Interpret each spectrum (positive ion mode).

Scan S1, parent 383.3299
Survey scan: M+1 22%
tall (above 40% of base peak): 383.330 [C27H43O+ (precursor)]
medium (10-40%): 81.070 [C6H9+]
short (below 10%): 359.028 109.101 [C8H13+] 57.071 [C4H9+] 95.086 [C7H11+] 91.058 71.086 [C5H11+] 123.117 107.086 [C8H11+] 119.049 [C8H7O+] 93.070 [C7H9+] 365.319 69.071 [C5H9+] 111.117 [C8H15+] 83.086 [C6H11+] 157.101 [C12H13+] 135.117 [C10H15+] 342.997 97.102 [C7H13+] 360.027 87.045 85.102 [C6H13+] 247.241 131.085 [C10H11+] 105.070 [C8H9+] 119.086 [C9H11+] 121.101 [C9H13+] 147.117 [C11H15+] 161.132 [C12H17+] 67.055 [C5H7+] 163.148 [C12H19+] 107.049 [C7H7O+] 367.335 149.132 [C11H17+] 133.101 [C10H13+]
ID: [M+H]+ of C27H42O; a weak lead is 3,5-cholestadien-7-one, CC(C)CCCC(C)C1CCC2C3C(=O)C=C4C=CCCC4(C)C3CCC12C or something close to it. Likely class: Steroids and steroid derivatives. tR 19.9 min. CE 30.
Ranked candidates for C27H42O [M+H]+: 3,5-cholestadien-7-one, CC(C)CCCC(C)C1CCC2C3C(=O)C=C4C=CCCC4(C)C3CCC12C: 0.41; CC(C)CCCC(C)C1CCC2C3=CC=C4CC(=O)CCC4(C)C3CCC21C: 0.20; CC(C)CCCC(C)C1CCC2C3=CC(=O)C4CC=CCC4(C)C3CCC21C: 0.06; not listed: 0.33

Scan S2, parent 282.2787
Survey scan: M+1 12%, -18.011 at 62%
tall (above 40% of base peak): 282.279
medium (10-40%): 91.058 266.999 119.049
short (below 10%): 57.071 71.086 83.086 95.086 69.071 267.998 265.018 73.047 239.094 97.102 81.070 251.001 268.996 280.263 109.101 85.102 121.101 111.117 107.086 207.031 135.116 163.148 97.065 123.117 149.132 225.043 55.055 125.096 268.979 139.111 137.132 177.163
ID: Best ion formula, uncertain: C18H36NO+. tR 19.9 min. CE 30.

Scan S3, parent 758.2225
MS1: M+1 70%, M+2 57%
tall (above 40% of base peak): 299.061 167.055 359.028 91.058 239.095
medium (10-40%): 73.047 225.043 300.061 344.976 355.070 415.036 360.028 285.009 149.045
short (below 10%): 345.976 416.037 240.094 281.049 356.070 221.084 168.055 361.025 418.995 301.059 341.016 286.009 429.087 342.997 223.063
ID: Likely siloxane background ion. tR 19.9 min. CE 30.

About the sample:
Source: Cricetulus griseus
Acquired on: Thermo Q Exactive Orbitrap
Extract: acidified chloroform/methanol (1:2)
Material: Golgi membrane from CHO cells
This injection: chromatography: Reversed phase; ACQUITY BEH C8 column (2.1 × 100 mm, 1.7 µm); Golgi membrane sample
Study: Analysis of short chain phosphatidylcholine (PC) on the Golgi membrane
